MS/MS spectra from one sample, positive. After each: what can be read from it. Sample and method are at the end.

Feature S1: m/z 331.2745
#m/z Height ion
81.0701 34 C6H9+
85.1013 43 C6H13+
93.0700 28 C7H9+
95.0855 56 C7H11+
105.0699 16 C8H9+
107.0855 25 C8H11+
109.1012 25 C8H13+
113.0961 54 C7H13O+
119.0856 22 C9H11+
121.1012 47 C9H13+
139.1118 32 C9H15O+
147.1168 26 C11H15+
149.0962 18 C10H13O+
163.1482 32 C12H19+
165.1275 26 C11H17O+
185.1172 28
215.1797 16 C16H23+
271.2426 43 C20H31+ loss of CH4N2O
277.2164 65
295.2270 88
313.1794 17
331.2748 100 C21H35N2O+ precursor
What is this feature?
Best ion formula, uncertain: C21H35N2O+. This ion alone may not settle the call. tR 9.3 min.

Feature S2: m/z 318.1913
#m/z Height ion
93.0697 2
107.0855 8 C8H11+
113.0597 24 C6H9O2+
121.1012 30 C9H13+
131.0855 3
135.0804 7 C9H11O+
149.0961 92 C10H13O+
163.0754 11 C10H11O2+
167.1069 3
177.0910 100
181.1222 20 C11H17O2+
191.1067 19 C12H15O2+
195.1015 4
205.0859 2
209.1172 95 C12H17O3+
237.1122 80 C13H17O4+ loss of C2H11NO2
241.1434 37 C13H21O4+ loss of C2H7NO2
269.1384 86 C14H21O5+ loss of CH7NO
What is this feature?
Ion C15H28NO6+, likely [M+NH4]+ of C15H24O6; structure open. tR 9.6 min.

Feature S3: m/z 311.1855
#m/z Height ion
103.0754 3
111.0441 4 C6H7O2+
153.0547 9 C8H9O3+
181.0496 5 C9H9O4+
181.1223 3
191.1067 5 C12H15O2+
209.1173 100 C12H17O3+
237.1123 80 C13H17O4+ loss of C4H10O
255.1228 15 C13H19O5+ loss of C4H8
293.1755 7 C17H25O4+ loss of H2O
311.1868 5 C17H27O5+ precursor
Annotation?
Ion C17H27O5+, likely [M+H]+ of C17H26O5; structure open. tR 9.4 min.

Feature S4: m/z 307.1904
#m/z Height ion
95.0856 15 C7H11+
97.0649 16 C6H9O+
107.0855 8 C8H11+
109.0649 14 C7H9O+
109.1013 9 C8H13+
113.0962 28 C7H13O+
119.0855 7 C9H11+
121.1012 8 C9H13+
145.1012 8 C11H13+
149.0963 7 C10H13O+
151.0756 13 C9H11O2+
155.1067 63 C9H15O2+
163.1116 8 C11H15O+
173.0963 7 C12H13O+
189.1272 7 C13H17O+
205.1224 12 C13H17O2+
231.1380 17 C15H19O2+ loss of C3H8O2
261.2327 43
271.1697 9 C18H23O2+ loss of 2 H2O
289.1816 15
289.2277 100
307.1898 20 C18H27O4+ precursor
What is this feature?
Best ion formula, uncertain: C18H27O4+. tR 9.3 min.

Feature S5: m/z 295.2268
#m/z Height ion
81.0701 32 C6H9+
83.0857 27 C6H11+
85.0286 75 C4H5O2+
93.0699 28 C7H9+
95.0856 38 C7H11+
99.0804 20 C6H11O+
101.0234 35 C4H5O3+
107.0857 35 C8H11+
109.1012 27 C8H13+
119.0856 21 C9H11+
121.1012 32 C9H13+
125.0960 23 C8H13O+
133.1013 29 C10H13+
139.1118 24 C9H15O+
175.1119 43
193.1224 33 C12H17O2+
203.1065 19
221.1172 100
239.1275 24
277.1806 24
277.2165 53 C18H29O2+ loss of H2O
295.2271 50 C18H31O3+ precursor
Annotation?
The ion is C18H31O3+. A better scan would help confirm this. tR 9.7 min.

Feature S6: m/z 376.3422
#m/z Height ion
81.0702 3 C6H9+
88.0759 3 C4H10NO+
93.0701 2 C7H9+
95.0856 3 C7H11+
102.0914 12 C5H12NO+
107.0858 3 C8H11+
109.1011 2 C8H13+
119.0858 2 C9H11+
121.1010 2 C9H13+
133.1009 2 C10H13+
134.1176 9 C6H16NO2+
135.1168 2 C10H15+
155.1068 2 C9H15O2+
161.0963 2
267.1382 2
313.1803 11
323.2007 2
331.1916 2
341.1761 2
341.2086 3
359.1855 3
376.3432 100 C21H46NO4+ precursor
Which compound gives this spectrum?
Ion C21H46NO4+, likely [M]+ of C21H46NO4; structure open. A better scan would help confirm this. tR 9.7 min.
Ranked candidates for C21H46NO4 [M]+: CCCCCCCCCCCCOCC(O)C[N+](C)(CCO)CCCO (in silico): 0.06; CCCCCCCCCCCCOCC(O)C[N+](CC)(CCO)CCO: 0.04; other: 0.90

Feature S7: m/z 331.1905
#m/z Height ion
81.0701 33 C6H9+
85.1013 49 C6H13+
93.0700 29 C7H9+
95.0856 57 C7H11+
107.0856 26 C8H11+
109.1013 26 C8H13+
113.0961 60 C7H13O+
119.0856 20 C9H11+
121.1012 47 C9H13+
133.1011 21 C10H13+
139.1119 28 C9H15O+
147.1169 36 C11H15+
149.0963 19 C10H13O+
163.1482 24 C12H19+
165.1275 25 C11H17O+
185.1169 31 C10H17O3+
211.1326 19 C12H19O3+
271.2429 29
277.2165 60
295.2271 100
313.1793 23 C20H25O3+ loss of H2O
331.1892 44 C20H27O4+ precursor
What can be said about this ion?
The ion is C20H27O4+. tR 9.3 min.

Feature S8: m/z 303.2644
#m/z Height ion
81.0701 11 C6H9+
93.0700 9 C7H9+
95.0856 13 C7H11+
107.0856 16 C8H11+
109.1014 11 C8H13+
119.0857 9 C9H11+
121.1013 12 C9H13+
123.0807 9 C8H11O+
149.0598 16
157.1014 9 C12H13+
159.1170 9 C12H15+
163.1485 10 C12H19+
173.1325 9
180.1749 9
183.1169 9
226.1803 100 C13H24NO2+ loss of C3H11NO
243.1383 10
257.1529 14
258.2068 16 C14H28NO3+ loss of C2H7N
259.1906 10
285.1490 15
285.1853 20
What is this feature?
Best ion formula, uncertain: C16H35N2O3+. tR 9.2 min.

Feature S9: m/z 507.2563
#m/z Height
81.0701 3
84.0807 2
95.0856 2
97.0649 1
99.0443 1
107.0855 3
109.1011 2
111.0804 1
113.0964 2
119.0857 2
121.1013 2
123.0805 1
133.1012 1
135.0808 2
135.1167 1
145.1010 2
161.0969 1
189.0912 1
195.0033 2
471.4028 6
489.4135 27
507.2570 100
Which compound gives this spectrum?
The ion is C25H40NaO9+. This ion alone may not settle the call. tR 9.3 min.

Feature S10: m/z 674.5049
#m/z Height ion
81.0701 2
87.0441 2
97.0649 4
99.0805 6 C6H11O+
101.0962 5 C6H13O+
115.0754 17 C6H11O2+
117.0911 100 C6H13O2+
175.1330 40 C9H19O3+
184.0735 2
233.1750 15 C12H25O4+
291.2166 3
Annotation?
[M+NH4]+ of C33H68O12, probably PPG (11), CC(O)COC(C)COC(C)COC(C)COC(C)COC(C)COC(C)COC(C)COC(C)COC(C)COC(C)CO. Likely class: Organooxygen compounds. tR 9.7 min.
Ranked candidates for C33H68O12 [M+NH4]+: PPG (11), CC(O)COC(C)COC(C)COC(C)COC(C)COC(C)COC(C)COC(C)COC(C)COC(C)COC(C)CO: 0.71; other: 0.29

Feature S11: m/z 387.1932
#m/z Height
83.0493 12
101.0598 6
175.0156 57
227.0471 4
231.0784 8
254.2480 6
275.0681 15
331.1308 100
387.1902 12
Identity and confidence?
Ion C21H27N2O5+, likely [M+H]+ of C21H26N2O5; structure open. tR 9.7 min.

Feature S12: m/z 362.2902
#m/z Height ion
81.0701 18 C6H9+
85.1013 38 C6H13+
93.0699 16 C7H9+
95.0855 27 C7H11+
97.1012 13 C7H13+
107.0855 16 C8H11+
113.0961 40 C7H13O+
121.1012 32 C9H13+
125.0961 17 C8H13O+
139.1118 35 C9H15O+
141.1274 13 C9H17O+
147.1169 14 C11H15+
149.0962 18 C10H13O+
155.1066 13 C9H15O2+
165.1275 19 C11H17O+
183.1380 20 C11H19O2+
185.1174 23 C10H17O3+
217.1435 21 C11H21O4+
259.2058 14 C18H27O+
277.2164 100 C18H29O2+ loss of CH11NO3
295.2269 89 C18H31O3+ loss of CH9NO2
309.2426 81 C19H33O3+ loss of 2 H2O + NH3
Identity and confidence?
A weak lead: FA 18:1;O3 methyl ester, C19H36O5, [M+NH4]+. tR 9.7 min.

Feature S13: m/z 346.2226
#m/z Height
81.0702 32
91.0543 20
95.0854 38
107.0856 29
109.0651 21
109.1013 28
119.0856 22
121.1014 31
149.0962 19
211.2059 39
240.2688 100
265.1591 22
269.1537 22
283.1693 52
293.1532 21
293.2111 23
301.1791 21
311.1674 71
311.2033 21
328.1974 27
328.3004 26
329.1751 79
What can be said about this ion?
The ion is C17H32NO6+. A better scan would help confirm this. tR 9.6 min.

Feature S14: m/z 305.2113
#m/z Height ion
81.0701 24 C6H9+
95.0857 27 C7H11+
107.0856 65 C8H11+
109.1014 22 C8H13+
119.0856 26 C9H11+
121.1012 23 C9H13+
133.1013 27 C10H13+
145.1013 21 C11H13+
149.0963 23 C10H13O+
151.0755 39 C9H11O2+
157.1012 24 C12H13+
159.1170 31 C12H15+
161.0964 26 C11H13O+
171.1170 22 C13H15+
199.1488 22 C15H19+
227.1434 29 C16H19O+ loss of C3H10O2
231.1381 20 C15H19O2+ loss of C4H10O
245.1539 37 C16H21O2+ loss of C3H8O
269.1908 22 C19H25O+ loss of 2 H2O
287.1656 54
287.2018 100
305.2117 34 C19H29O3+ precursor
What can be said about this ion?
The ion is C19H29O3+. tR 9.5 min.

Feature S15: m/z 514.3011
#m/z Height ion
83.0493 26 C5H7O+
101.0234 5 C4H5O3+
101.0597 13 C5H9O2+
104.1072 5
107.0492 20 C7H7O+
149.0597 15 C9H9O2+
159.0803 5 C11H11O+
161.0810 5 C7H13O4+
163.1117 33 C11H15O+
201.0754 6 C9H13O5+
205.1226 6 C13H17O2+
219.0864 68 C9H15O6+
219.1744 29 C15H23O+
236.1492 4 C10H22NO5+
267.1228 97 C14H19O5+
285.1338 16 C14H21O6+
323.1854 46 C18H27O5+
367.1390 92
385.1495 6 C18H25O9+
423.2017 100
472.3824 6
479.2652 8 C26H39O8+ loss of H2O + NH3
Identity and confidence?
Ion C26H44NO9+, likely [M+NH4]+ of C26H40O9; structure open. Likely class: Benzene and substituted derivatives. tR 9.6 min.
Ranked candidates for C26H40O9 [M+NH4]+: CC(C)(C)c1cc(CCC(=O)OCC(CO)(CO)COC(=O)CCC(=O)O)cc(C(C)(C)C)c1O (in silico): 0.17; other: 0.83

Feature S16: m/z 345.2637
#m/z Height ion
79.0544 16 C6H7+
81.0700 33 C6H9+
85.1013 54 C6H13+
93.0699 28 C7H9+
95.0855 41 C7H11+
97.1012 22 C7H13+
107.0855 27 C8H11+
109.1012 16 C8H13+
113.0961 50 C7H13O+
121.1012 45 C9H13+
125.0961 24 C8H13O+
139.1118 46 C9H15O+
141.1273 20 C9H17O+
147.1169 22 C11H15+
149.0962 23 C10H13O+
155.1067 18 C9H15O2+
165.1274 26 C11H17O+
183.1380 23 C11H19O2+
185.1173 26 C10H17O3+
277.2163 100 C18H29O2+ loss of CH8O3
295.2269 59 C18H31O3+ loss of CH6O2
309.2425 35 C19H33O3+ loss of 2 H2O
What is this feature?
A weak lead: FA 18:1;O3 methyl ester, C19H36O5, [M+H]+. tR 9.7 min.

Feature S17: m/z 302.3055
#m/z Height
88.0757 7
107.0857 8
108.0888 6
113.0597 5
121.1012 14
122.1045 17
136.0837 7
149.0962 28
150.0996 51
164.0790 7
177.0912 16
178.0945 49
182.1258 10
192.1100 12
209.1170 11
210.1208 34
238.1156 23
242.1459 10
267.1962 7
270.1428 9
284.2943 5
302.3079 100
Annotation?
Precursor loses H2O to 284.2943. By mass alone: 88.0757 C4H10NO+. Formula: undetermined. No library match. tR 9.5 min.

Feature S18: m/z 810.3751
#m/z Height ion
87.0443 18 C4H7O2+
155.0704 100 C8H11O3+
173.0812 12 C8H13O4+
191.0923 2
241.1070 13 C12H17O5+
259.1177 17 C12H19O6+
277.1276 4 C12H21O7+
327.1453 3
345.1551 12 C16H25O8+
363.1664 2
431.1913 4 C20H31O10+
What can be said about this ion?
[M+NH4]+ of C36H56O19, probably CC(O)CC(=O)OC(C)CC(=O)OC(C)CC(=O)OC(C)CC(=O)OC(C)CC(=O)OC(C)CC(=O)OC(C)CC(=O)OC(C)CC(=O)OC(C)CC(=O)O. Likely class: Carboxylic acids and derivatives. tR 9.7 min.
Ranked candidates for C36H56O19 [M+NH4]+: CC(O)CC(=O)OC(C)CC(=O)OC(C)CC(=O)OC(C)CC(=O)OC(C)CC(=O)OC(C)CC(=O)OC(C)CC(=O)OC(C)CC(=O)OC(C)CC(=O)O: 0.75; other: 0.25

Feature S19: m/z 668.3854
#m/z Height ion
81.0701 31 C6H9+
85.0286 20 C4H5O2+
91.0389 19 C3H7O3+
93.0699 11 C7H9+
95.0856 41 C7H11+
97.0285 12 C5H5O2+
107.0856 10 C8H11+
109.1012 20 C8H13+
119.0857 12 C9H11+
121.1013 17 C9H13+
123.1168 15 C9H15+
127.0391 12 C6H7O3+
133.1011 17 C10H13+
135.1169 25 C10H15+
137.1327 15 C10H17+
145.0495 16 C6H9O4+
147.1169 11 C11H15+
161.1326 16 C12H17+
163.0603 14 C6H11O5+
217.1954 100 C16H25+
235.2059 100 C16H27O+
309.2427 45 C19H33O3+
Which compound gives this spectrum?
Best ion formula, uncertain: C31H58NO14+. tR 9.6 min.

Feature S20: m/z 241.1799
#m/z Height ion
79.0546 11 C6H7+
81.0701 26 C6H9+
83.0858 11 C6H11+
91.0543 11 C7H7+
93.0700 27 C7H9+
95.0856 32 C7H11+
97.0649 21 C6H9O+
105.0699 19 C8H9+
107.0856 21 C8H11+
109.1012 13 C8H13+
119.0855 12 C9H11+
121.1013 37 C9H13+
123.0805 10 C8H11O+
131.0857 30 C10H11+
135.1170 10 C10H15+
145.1013 27 C11H13+ loss of C3H12O3
147.1170 68 C11H15+ loss of C3H10O3
177.1642 10 C13H21+ loss of CH2O2 + H2O
187.1483 72 C14H19+ loss of 3 H2O
205.1590 19 C14H21O+ loss of 2 H2O
223.1695 100 C14H23O2+ loss of H2O
241.1806 14 C14H25O3+ precursor
Best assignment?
A weak lead: FA 14:2;O, C14H24O3, [M+H]+. tR 9.2 min.

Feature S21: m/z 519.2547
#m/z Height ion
79.0545 10 C6H7+
81.0700 10 C6H9+
89.0421 100
91.0542 12 C7H7+
93.0699 14 C7H9+
95.0855 14 C7H11+
105.0698 10 C8H9+
107.0526 22
107.0855 14 C8H11+
109.1010 8 C8H13+
119.0858 18 C9H11+
121.1011 13 C9H13+
124.9998 32
133.1011 14 C10H13+
147.1165 10 C11H15+
149.0960 8 C10H13O+
157.1010 9 C12H13+
159.1169 8 C12H15+
161.1321 8 C12H17+
187.0190 16
333.2414 11
519.2552 94 C26H40NaO9+ precursor
What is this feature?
Ion C26H40NaO9+, likely [M+Na]+ of C26H40O9; structure open. This ion alone may not settle the call. tR 9.6 min.

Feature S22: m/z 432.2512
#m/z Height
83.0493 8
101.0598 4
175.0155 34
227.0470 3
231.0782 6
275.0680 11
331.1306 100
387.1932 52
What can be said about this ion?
Precursor loses C2H7N to 387.1932. Ranked ion formulas (unconfirmed): C21H39NO6P+ (score 0.60, explains 100%). If right, neutral C21H38NO6P, [M+H]+. Assuming C21H39NO6P+: assigned ions: 387.1932 C19H32O6P+, 331.1306 C15H24O6P+, 275.0680 C11H16O6P+, 231.0782 C10H16O4P+, 175.0155 C6H8O4P+, 83.0493 C5H7O+. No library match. tR 9.6 min.

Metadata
Source given for the study: environmental samples
MS platform: Q Exactive
Study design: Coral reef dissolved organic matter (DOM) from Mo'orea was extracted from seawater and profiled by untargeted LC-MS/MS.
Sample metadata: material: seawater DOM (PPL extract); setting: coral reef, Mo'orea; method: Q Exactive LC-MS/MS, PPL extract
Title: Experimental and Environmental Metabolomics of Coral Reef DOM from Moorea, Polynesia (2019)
